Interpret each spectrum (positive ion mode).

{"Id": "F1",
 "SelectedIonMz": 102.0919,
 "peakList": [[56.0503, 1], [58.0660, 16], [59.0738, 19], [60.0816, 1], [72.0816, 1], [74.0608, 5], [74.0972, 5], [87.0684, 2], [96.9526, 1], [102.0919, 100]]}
Neutral losses: CO to 74.0972, C2H4 to 74.0608. Observed at 862 s.

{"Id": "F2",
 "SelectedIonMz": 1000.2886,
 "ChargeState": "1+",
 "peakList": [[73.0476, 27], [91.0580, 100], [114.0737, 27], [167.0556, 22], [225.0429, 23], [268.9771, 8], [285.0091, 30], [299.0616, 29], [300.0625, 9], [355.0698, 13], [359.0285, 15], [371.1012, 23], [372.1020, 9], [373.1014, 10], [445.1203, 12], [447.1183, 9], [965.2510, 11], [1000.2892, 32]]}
Likely siloxane background ion. Estimated probability 0.95. Observed at 884 s.

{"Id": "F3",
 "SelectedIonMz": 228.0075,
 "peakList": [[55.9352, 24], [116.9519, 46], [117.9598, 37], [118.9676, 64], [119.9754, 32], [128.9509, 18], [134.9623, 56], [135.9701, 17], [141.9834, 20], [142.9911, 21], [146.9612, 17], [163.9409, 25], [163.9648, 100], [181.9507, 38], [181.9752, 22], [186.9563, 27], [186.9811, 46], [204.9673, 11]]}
Likely inorganic or metal-containing ion. Estimated probability 0.80. Observed at 804 s.

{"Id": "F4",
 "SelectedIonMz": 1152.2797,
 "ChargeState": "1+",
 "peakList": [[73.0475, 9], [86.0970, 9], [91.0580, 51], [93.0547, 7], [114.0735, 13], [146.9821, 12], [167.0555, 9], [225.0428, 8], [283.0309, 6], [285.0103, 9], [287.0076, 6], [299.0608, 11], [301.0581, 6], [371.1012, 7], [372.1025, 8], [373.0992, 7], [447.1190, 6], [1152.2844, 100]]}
No confident match or formula. Observed at 922 s.

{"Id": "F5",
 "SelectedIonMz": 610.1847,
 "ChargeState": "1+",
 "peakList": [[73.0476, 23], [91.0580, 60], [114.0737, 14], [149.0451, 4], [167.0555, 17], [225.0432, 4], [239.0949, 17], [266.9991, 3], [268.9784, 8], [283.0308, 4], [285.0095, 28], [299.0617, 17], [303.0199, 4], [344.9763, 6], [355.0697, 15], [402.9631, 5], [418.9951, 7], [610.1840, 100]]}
Likely siloxane background ion. Estimated probability 0.95. Observed at 871 s.

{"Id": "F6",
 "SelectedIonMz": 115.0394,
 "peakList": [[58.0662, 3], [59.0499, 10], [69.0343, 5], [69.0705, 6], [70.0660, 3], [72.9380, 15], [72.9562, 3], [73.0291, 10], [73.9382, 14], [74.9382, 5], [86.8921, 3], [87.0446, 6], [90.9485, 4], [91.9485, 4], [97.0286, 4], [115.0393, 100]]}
Neutral losses: H2O to 97.0286, CO to 87.0446, C2H2O to 73.0291, CH2O2 to 69.0343. Observed at 972 s.

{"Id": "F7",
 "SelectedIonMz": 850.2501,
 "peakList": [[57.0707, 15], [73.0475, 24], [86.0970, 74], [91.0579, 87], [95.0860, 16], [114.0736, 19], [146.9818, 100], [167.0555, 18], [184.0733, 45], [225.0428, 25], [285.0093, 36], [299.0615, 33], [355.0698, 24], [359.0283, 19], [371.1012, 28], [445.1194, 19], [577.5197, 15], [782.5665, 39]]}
Unassigned. Observed at 922 s.

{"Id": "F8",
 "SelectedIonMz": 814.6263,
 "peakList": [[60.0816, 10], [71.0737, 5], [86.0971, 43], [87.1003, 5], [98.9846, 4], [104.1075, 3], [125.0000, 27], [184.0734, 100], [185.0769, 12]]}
No confident match or formula. Observed at 799 s.

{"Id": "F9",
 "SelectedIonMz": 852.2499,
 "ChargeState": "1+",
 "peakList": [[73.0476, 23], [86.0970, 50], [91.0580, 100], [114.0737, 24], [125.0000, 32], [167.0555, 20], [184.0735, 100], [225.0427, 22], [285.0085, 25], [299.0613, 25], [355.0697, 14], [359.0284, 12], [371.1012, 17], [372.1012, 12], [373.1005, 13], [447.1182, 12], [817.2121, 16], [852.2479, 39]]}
Not annotated. Observed at 839 s.

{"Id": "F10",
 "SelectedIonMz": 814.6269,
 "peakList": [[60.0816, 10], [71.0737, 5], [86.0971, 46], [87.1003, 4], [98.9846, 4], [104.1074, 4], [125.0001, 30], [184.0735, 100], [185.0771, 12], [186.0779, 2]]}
No confident match or formula. Observed at 860 s.

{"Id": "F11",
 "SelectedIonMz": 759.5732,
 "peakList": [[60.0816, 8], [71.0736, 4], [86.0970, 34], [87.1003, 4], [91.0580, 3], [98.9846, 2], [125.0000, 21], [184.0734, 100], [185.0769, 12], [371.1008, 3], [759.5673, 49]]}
Lipid PC 34:2 (C42H80NO8P, [M+H]+); chains and positions are not fixed. What was isolated is the M+1 isotope of that ion. Estimated probability 0.91. Observed at 918 s.

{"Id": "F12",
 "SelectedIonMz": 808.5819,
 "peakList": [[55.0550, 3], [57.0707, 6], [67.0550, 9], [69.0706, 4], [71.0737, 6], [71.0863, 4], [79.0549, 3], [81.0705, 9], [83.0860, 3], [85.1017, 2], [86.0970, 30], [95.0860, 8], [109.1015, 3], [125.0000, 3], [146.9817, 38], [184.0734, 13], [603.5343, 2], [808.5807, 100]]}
No confident match or formula. Observed at 760 s.

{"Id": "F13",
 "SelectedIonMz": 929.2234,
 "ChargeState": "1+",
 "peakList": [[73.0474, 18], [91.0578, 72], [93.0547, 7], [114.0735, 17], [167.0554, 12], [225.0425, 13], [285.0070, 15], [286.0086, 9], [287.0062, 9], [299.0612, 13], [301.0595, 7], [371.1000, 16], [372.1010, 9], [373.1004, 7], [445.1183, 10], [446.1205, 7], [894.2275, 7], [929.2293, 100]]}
No confident match or formula. Observed at 890 s.

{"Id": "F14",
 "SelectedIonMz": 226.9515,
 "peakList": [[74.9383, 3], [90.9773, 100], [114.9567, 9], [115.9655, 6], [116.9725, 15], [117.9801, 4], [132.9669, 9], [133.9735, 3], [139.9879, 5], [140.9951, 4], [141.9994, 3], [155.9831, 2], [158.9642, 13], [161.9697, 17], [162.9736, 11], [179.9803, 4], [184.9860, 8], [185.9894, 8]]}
Likely inorganic or metal-containing ion. Estimated probability 0.80. Observed at 899 s.

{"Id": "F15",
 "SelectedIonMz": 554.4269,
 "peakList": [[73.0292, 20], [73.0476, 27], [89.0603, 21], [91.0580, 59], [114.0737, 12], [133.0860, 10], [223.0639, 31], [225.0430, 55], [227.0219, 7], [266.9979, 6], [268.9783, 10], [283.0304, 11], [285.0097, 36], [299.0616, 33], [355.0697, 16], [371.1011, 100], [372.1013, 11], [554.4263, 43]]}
Likely siloxane background ion. Estimated probability 0.95. Observed at 853 s.

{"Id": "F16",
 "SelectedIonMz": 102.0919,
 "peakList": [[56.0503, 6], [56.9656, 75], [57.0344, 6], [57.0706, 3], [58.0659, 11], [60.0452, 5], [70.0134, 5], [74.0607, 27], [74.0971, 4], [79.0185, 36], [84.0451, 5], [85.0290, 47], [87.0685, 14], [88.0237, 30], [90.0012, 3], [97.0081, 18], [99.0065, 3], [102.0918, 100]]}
Neutral losses: C2H4 to 74.0607. Assigned ions: 74.0607 C3H8NO+, 58.0659 C3H8N+, 57.0344 C3H5O+. Ion formula C5H12NO+; adduct and structure open. Some main peaks are unassigned, so the spectrum may be mixed. Observed at 985 s.

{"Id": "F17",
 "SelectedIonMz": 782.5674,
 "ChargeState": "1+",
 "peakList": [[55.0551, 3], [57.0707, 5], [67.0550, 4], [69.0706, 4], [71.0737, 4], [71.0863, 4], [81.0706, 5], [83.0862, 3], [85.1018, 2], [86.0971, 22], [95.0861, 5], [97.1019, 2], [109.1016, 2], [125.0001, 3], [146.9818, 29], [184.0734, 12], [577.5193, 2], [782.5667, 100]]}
Assigned ions: 146.9818 C2H5NaO4P+, 86.0971 C5H12N+. C42H82NNaO8P+; most likely C42H82NO8P as [M+Na]+. No structure assigned. Class: Glycerophospholipids. Estimated probability 0.73. Observed at 874 s.

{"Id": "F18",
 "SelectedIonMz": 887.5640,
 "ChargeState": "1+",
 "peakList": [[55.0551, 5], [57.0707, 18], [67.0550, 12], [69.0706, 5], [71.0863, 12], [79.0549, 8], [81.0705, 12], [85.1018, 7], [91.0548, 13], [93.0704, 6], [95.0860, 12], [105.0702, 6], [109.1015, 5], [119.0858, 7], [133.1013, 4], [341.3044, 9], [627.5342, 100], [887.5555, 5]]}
Fragment formulas: 91.0548 C7H7+, 81.0705 C6H9+, 67.0550 C5H7+, 57.0707 C4H9+. Ion formula probably C47H84O13P+. Observed at 942 s.

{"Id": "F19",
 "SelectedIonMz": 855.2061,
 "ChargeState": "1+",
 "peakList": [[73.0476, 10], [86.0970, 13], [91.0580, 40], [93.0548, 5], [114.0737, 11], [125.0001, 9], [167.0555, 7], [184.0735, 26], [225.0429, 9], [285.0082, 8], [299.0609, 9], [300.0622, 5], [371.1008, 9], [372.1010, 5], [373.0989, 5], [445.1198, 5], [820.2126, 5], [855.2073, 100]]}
No confident match or formula. Observed at 873 s.

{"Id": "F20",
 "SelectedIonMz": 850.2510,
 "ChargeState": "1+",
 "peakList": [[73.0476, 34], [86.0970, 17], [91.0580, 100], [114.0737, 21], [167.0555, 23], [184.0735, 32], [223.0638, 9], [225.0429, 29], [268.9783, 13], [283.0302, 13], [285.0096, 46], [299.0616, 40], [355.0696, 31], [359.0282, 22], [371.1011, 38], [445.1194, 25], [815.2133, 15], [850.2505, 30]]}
Likely siloxane background ion. A better scan would help confirm this. Estimated probability 0.93. Observed at 851 s.

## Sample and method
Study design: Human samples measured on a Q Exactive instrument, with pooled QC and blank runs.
Method: Q Exactive
Run type: blank
Data set: data grenoble-08-06-2020-blabla
Keywords: chu
